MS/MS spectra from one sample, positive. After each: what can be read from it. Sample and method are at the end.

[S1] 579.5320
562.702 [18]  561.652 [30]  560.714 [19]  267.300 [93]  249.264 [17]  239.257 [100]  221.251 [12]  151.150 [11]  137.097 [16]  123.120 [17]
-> Composition C37H71O4+; not identified further. A better scan would help confirm this. It comes off at 64.0 min.

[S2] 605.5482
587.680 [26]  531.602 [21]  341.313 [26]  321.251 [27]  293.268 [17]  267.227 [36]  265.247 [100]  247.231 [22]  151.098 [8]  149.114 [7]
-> Best ion formula, uncertain: C39H73O4+. It comes off at 64.1 min.

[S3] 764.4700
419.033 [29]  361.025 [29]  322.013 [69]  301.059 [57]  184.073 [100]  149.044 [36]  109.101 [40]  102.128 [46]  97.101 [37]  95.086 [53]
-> By mass alone: 109.101 C8H13+, 102.128 C6H16N+, 97.101 C7H13+, 95.086 C7H11+. It comes off at 64.2 min.

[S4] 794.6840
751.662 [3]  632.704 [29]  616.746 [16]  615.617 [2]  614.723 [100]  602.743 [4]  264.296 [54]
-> Composition C48H92NO7+; not identified further. A better scan would help confirm this. Much of the strong signal is not assigned to this ion. It comes off at 64.2 min.

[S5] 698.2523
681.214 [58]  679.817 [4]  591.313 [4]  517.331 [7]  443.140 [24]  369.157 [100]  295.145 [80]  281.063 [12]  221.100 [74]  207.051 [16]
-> Likely siloxane background ion. A better scan would help confirm this. It comes off at 64.3 min.

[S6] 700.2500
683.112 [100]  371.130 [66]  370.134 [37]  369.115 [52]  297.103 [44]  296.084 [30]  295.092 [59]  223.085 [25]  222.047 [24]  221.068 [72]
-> Likely siloxane background ion. A better scan would help confirm this. It comes off at 64.3 min.

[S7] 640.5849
622.601 [29]  468.477 [15][C30H62NO2+]  454.460 [57][C29H60NO2+]  440.443 [25][C28H58NO2+]  408.455 [30][C28H58N+]  398.399 [31][C25H52NO2+]  384.383 [100][C24H50NO2+]  352.393 [35][C24H50N+]  338.377 [32][C23H48N+]  264.267 [13][C18H34N+]
-> Likely the lipid Cer 39:1;O4 (C39H77NO5, [M+H]+). It comes off at 64.4 min.

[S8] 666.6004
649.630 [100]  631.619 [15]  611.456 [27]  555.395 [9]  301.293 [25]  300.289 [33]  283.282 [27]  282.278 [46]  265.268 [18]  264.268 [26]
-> Composition C41H80NO5+; not identified further. Much of the strong signal is not assigned to this ion. It comes off at 64.5 min.

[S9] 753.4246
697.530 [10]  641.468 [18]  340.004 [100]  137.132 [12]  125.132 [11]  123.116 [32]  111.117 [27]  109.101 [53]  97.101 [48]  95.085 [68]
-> By mass alone: 137.132 C10H17+, 125.132 C9H17+, 123.116 C9H15+, 111.117 C8H15+, 109.101 C8H13+, 97.101 C7H13+, 95.085 C7H11+. It comes off at 64.8 min.

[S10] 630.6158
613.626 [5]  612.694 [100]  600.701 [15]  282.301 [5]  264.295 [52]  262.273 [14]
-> Composition C42H80NO2+; not identified further. A better scan would help confirm this. Much of the strong signal is not assigned to this ion. It comes off at 65.0 min.

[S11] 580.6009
562.585 [100]  312.326 [45][C20H42NO+]  285.297 [58]  284.294 [69][C18H38NO+]  268.299 [64][C18H38N+]  257.266 [40]  123.116 [56][C9H15+]  109.101 [63][C8H13+]  97.101 [49][C7H13+]  95.085 [83][C7H11+]
-> Ion C38H78NO2+, likely [M+H]+ of C38H77NO2; structure open. It comes off at 65.1 min.

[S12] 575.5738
155.106 [38][C9H15O2+]  151.148 [56][C11H19+]  137.132 [72][C10H17+]  135.117 [39][C10H15+]  123.117 [93][C9H15+]  121.101 [49][C9H13+]  113.059 [70][C6H9O2+]  109.101 [100][C8H13+]  97.101 [49][C7H13+]  95.085 [98][C7H11+]
-> Best ion formula, uncertain: C39H75O2+. It comes off at 65.1 min.

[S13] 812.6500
605.548 [6][C39H73O4+]  423.382 [100][C27H51O3+]  421.365 [3]  390.275 [18][C20H41NO4P+]  349.345 [6][C24H45O+]  292.299 [9][C20H38N+]  207.997 [23]  184.073 [35][C5H15NO4P+]  97.101 [4]  95.085 [4]
-> Tentatively the lipid PE O-42:3 (C47H90NO7P, [M+H]+). It comes off at 65.2 min.

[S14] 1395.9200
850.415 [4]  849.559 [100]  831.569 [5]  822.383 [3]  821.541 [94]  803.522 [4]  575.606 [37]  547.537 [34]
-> Best ion formula, uncertain: C75H138NaO17P2+. A better scan would help confirm this. Much of the strong signal is not assigned to this ion. It comes off at 65.3 min.

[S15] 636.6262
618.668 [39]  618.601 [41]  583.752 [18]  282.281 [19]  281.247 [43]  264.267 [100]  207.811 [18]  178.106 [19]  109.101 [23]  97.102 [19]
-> [M+H]+ of Cer 41:1;O2, C41H81NO3. It comes off at 65.3 min.

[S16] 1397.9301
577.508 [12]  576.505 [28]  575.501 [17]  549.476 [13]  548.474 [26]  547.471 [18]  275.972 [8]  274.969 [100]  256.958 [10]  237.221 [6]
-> Best ion formula, uncertain: C75H138NaO17P2+. What was isolated is the M+2 isotope of that ion. It comes off at 65.3 min.

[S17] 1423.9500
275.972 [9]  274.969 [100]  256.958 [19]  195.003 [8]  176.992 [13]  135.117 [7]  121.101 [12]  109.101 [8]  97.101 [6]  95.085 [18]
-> By mass alone: 135.117 C10H15+, 121.101 C9H13+, 109.101 C8H13+, 97.101 C7H13+, 95.085 C7H11+. It comes off at 65.7 min.

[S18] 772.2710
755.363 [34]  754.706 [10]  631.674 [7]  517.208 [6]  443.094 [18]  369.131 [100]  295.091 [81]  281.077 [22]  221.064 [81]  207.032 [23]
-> Likely siloxane background ion. A better scan would help confirm this. It comes off at 65.7 min.

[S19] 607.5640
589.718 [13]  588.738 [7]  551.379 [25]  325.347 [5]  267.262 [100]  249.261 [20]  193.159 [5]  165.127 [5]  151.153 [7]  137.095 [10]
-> Best ion formula, uncertain: C39H75O4+. It comes off at 65.8 min.

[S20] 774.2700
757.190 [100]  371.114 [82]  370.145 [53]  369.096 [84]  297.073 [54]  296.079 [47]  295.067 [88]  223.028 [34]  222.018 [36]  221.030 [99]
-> Likely siloxane background ion. A better scan would help confirm this. It comes off at 65.8 min.

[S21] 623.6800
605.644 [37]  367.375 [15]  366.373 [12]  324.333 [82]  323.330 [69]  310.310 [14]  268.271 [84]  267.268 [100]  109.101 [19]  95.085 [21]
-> By mass alone: 109.101 C8H13+, 95.085 C7H11+. It comes off at 65.8 min.

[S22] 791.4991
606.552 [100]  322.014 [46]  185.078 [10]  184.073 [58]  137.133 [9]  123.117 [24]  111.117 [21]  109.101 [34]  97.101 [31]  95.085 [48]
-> By mass alone: 137.133 C10H17+, 123.117 C9H15+, 111.117 C8H15+, 109.101 C8H13+, 97.101 C7H13+, 95.085 C7H11+. It comes off at 65.9 min.

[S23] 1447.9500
601.517 [8]  573.486 [8]  274.968 [100][C3H10NaO9P2+]  256.958 [20][C3H8NaO8P2+]  195.002 [7][C3H9NaO6P+]  176.992 [12][C3H7NaO5P+]  135.116 [9][C10H15+]  121.101 [9][C9H13+]  109.101 [7][C8H13+]  95.085 [17][C7H11+]
-> Best ion formula, uncertain: C79H142NaO17P2+. It comes off at 66.0 min.

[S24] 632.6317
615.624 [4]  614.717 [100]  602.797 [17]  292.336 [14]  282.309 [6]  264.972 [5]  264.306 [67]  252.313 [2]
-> Composition C42H82NO2+; not identified further. A better scan would help confirm this. Much of the strong signal is not assigned to this ion. It comes off at 66.1 min.

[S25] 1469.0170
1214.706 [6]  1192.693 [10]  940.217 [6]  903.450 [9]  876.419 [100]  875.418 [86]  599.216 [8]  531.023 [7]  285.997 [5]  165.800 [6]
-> Best ion formula, uncertain: C81H148NO17P2+. A better scan would help confirm this. Much of the strong signal is not assigned to this ion. It comes off at 66.2 min.

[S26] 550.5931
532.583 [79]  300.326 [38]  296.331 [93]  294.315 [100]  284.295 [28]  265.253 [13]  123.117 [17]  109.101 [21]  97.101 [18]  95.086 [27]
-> Mass differences fit H2O to 532.583. By mass alone: 123.117 C9H15+, 109.101 C8H13+, 97.101 C7H13+, 95.086 C7H11+. It comes off at 66.2 min.

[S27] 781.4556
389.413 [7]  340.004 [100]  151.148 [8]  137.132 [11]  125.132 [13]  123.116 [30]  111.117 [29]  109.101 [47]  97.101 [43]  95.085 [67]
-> By mass alone: 151.148 C11H19+, 137.132 C10H17+, 125.132 C9H17+, 123.116 C9H15+, 111.117 C8H15+, 109.101 C8H13+, 97.101 C7H13+, 95.085 C7H11+. It comes off at 66.4 min.

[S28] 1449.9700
603.533 [7]  601.518 [35]  575.502 [37]  573.486 [7]  274.969 [100][C3H10NaO9P2+]  265.252 [5][C18H33O+]  256.958 [11][C3H8NaO8P2+]  135.117 [4][C10H15+]  121.101 [4][C9H13+]  95.085 [7][C7H11+]
-> Best ion formula, uncertain: C79H144NaO17P2+. It comes off at 66.4 min.

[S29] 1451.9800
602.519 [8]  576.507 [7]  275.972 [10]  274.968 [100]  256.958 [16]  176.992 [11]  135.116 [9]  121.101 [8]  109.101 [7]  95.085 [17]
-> By mass alone: 135.116 C10H15+, 121.101 C9H13+, 109.101 C8H13+, 95.085 C7H11+. It comes off at 66.5 min.

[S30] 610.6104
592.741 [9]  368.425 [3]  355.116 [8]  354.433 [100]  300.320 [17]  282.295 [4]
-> Composition C39H80NO3+; not identified further. A better scan would help confirm this. It comes off at 66.6 min.

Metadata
Source: Homo sapiens
Mass spectrometer: LTQ Orbitrap Velos
Study design: Primary human airway epithelial cells were infected with icMERS-CoV or mock-infected and collected over a time course (0 to 48 h) for lipidomics. The design allows comparison of infected versus mock cells at matched time points.
Treatment: mock infection
Time: 48 h
Method: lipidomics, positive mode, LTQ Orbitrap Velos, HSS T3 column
Material: primary human airway epithelial cells
Extract: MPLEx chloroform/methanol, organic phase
Project: Primary human airway epithelial cells lipidome response to an icMERS coronavirus
